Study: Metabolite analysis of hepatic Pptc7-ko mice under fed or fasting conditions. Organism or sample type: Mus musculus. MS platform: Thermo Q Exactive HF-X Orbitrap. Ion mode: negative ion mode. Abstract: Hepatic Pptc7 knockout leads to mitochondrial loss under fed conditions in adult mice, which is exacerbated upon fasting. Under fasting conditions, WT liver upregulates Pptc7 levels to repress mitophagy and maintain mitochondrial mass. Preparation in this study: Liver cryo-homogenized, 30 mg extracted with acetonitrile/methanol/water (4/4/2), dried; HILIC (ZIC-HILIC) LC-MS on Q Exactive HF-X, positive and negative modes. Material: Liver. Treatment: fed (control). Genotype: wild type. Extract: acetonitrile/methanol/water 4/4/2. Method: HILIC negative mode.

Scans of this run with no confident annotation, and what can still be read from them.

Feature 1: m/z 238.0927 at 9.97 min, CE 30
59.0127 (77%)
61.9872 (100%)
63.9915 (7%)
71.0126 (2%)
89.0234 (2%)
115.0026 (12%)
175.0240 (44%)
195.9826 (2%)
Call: Ion formula probably C8H16NO7-. This scan alone may not settle the call. The spectrum may be mixed.
Peaks:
59.0127: C2H3O2-
115.0026: C4H3O4-
175.0240: C6H7O6-

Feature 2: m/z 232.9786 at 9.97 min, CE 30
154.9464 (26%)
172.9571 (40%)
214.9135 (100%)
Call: Likely inorganic or metal-containing ion. The spectrum may be mixed.

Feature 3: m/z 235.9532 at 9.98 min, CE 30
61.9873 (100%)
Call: Likely inorganic or metal-containing ion.

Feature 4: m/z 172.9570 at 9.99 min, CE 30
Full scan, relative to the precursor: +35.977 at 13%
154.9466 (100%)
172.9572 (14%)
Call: Precursor loses H2O to 154.9466. Ranked ion formulas (unconfirmed): C5H2ClN2OS- (score 0.22, explains 70%). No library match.

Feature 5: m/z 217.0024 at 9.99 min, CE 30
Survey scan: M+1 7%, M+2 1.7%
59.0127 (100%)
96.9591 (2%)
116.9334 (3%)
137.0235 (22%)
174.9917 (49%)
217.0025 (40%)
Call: Precursor loses C2H2O to 174.9917. Ranked ion formulas (unconfirmed): C4H11O6P2- (score 0.26, explains 61%). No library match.

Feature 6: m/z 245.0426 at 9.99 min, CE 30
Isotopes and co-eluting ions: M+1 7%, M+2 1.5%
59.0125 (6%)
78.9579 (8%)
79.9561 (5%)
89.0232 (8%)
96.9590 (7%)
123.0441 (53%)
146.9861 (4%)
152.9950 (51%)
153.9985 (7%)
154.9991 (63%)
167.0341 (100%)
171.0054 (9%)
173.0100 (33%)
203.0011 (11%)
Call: Ion formula probably C6H14O8P-.

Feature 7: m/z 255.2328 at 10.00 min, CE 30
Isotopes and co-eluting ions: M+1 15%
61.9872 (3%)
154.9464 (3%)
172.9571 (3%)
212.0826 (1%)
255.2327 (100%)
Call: Ion formula C16H31O2-; adduct and structure open.

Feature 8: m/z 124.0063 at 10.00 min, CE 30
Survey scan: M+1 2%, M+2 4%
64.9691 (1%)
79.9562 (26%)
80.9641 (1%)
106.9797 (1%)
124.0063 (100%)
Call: Likely inorganic or metal-containing ion.

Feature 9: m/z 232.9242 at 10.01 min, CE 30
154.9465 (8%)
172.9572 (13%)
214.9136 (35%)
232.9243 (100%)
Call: Likely inorganic or metal-containing ion.

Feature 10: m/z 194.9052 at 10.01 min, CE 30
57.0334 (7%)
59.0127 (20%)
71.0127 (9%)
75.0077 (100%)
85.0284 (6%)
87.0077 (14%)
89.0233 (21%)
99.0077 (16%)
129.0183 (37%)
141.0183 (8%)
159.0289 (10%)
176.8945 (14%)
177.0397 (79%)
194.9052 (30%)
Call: No confident formula. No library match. The spectrum may be mixed.

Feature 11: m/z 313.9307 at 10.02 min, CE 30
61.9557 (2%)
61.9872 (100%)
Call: Likely inorganic or metal-containing ion.

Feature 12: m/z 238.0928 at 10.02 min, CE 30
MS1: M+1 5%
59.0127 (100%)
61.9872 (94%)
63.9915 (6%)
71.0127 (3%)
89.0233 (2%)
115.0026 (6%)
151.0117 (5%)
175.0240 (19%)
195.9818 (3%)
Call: Ion formula probably C8H16NO7-. This scan alone may not settle the call.
Peaks:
59.0127: C2H3O2-
115.0026: C4H3O4-
175.0240: C6H7O6-

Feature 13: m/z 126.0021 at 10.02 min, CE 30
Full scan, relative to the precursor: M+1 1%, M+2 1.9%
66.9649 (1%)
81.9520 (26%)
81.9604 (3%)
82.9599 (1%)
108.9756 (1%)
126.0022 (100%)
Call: Likely inorganic or metal-containing ion.

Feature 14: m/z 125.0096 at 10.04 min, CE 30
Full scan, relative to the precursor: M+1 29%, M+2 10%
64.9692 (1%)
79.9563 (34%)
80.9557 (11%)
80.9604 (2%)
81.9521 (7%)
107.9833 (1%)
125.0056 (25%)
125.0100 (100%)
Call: Likely inorganic or metal-containing ion.

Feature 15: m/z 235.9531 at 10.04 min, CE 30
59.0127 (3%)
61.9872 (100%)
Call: Likely inorganic or metal-containing ion. This scan alone may not settle the call.

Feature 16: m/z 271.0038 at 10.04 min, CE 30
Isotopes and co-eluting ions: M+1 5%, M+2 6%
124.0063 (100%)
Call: Ion formula probably C4H12N2NaO6S2-. Another ion of the same compound would help confirm this.
Peaks:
124.0063: C2H6NO3S-

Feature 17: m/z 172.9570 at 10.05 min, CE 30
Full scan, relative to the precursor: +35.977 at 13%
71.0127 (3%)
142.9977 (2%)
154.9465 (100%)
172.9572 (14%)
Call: Likely inorganic or metal-containing ion.

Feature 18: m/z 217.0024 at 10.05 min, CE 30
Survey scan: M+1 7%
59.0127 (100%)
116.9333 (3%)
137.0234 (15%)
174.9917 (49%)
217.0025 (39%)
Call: Precursor loses C2H2O to 174.9917. Ranked ion formulas (unconfirmed): C4H11O6P2- (score 0.38, explains 66%). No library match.

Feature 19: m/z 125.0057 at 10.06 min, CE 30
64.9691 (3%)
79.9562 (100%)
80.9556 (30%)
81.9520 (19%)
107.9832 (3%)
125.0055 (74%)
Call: Likely inorganic or metal-containing ion. The spectrum may be mixed.

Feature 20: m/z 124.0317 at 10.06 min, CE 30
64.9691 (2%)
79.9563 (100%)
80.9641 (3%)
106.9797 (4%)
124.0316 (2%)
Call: Likely inorganic or metal-containing ion. The spectrum may be mixed.

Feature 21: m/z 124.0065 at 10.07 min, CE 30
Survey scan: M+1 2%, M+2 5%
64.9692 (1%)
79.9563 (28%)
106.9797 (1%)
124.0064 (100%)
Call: Likely inorganic or metal-containing ion.

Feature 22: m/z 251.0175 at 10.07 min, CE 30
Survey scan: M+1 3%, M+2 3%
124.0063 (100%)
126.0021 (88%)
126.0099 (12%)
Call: Ion formula probably C4H13N2O6S2-. What was isolated is the M+2 isotope of that ion.

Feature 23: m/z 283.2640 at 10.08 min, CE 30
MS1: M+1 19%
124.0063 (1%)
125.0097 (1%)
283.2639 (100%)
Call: Ion formula probably C18H35O2-.

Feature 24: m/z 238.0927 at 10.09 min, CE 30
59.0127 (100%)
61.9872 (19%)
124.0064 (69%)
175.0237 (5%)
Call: Ion formula probably C8H16NO7-. This scan alone may not settle the call.
Peaks:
59.0127: C2H3O2-
175.0237: C6H7O6-

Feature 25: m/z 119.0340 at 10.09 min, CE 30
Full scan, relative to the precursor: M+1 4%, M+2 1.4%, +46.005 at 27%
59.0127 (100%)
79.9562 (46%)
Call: Ion formula probably C4H7O4-. Another ion of the same compound would help confirm this.
Peaks:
59.0127: C2H3O2-

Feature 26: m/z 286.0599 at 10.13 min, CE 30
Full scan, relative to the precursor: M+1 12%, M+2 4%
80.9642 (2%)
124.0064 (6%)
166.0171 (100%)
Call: C8H16NO8S-; most likely C8H17NO8S as [M-H]-. No structure assigned.
Candidates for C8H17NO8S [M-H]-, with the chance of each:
O=S(=O)(O)CCNC1OC(CO)C(O)C(O)C1O, p=0.11
O=CC(NCCS(=O)(=O)O)C(O)C(O)C(O)CO (in silico), p=0.06
O=C(CNCCS(=O)(=O)O)C(O)C(O)C(O)CO, p=0.04
something else, p=0.79
Peaks:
124.0064: C2H6NO3S-
166.0171: C4H8NO4S-

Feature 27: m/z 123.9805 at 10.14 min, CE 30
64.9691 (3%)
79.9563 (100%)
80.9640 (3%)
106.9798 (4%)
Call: Likely inorganic or metal-containing ion. The spectrum may be mixed.

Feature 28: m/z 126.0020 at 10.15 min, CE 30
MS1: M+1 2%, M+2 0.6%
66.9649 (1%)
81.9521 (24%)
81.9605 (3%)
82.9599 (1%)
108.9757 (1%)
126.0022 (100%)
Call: Likely inorganic or metal-containing ion.

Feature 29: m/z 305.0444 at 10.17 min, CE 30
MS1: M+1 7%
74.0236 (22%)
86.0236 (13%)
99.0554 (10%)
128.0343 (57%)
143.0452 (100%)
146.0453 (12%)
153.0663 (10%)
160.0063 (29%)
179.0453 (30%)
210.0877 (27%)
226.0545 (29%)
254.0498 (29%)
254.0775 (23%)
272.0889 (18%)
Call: C10H13N2O7S-; most likely C10H14N2O7S as [M-H]-. No structure assigned. Likely class: Carboxylic acids and derivatives. This scan alone may not settle the call.
Candidates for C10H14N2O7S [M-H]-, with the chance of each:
N-(4-oxoglutaryl)-cysteinylglycine, O=C(O)CNC(=O)C(CS)NC(=O)CCC(=O)C(=O)O, p=0.14
something else, p=0.86
Peaks:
74.0236: C2H4NO2-
86.0236: C3H4NO2-
99.0554: C4H7N2O-
128.0343: C5H6NO3-
143.0452: C5H7N2O3-
146.0453: C5H8NO4-
153.0663: C7H9N2O2-
160.0063: C5H6NO3S-
179.0453: C8H7N2O3-
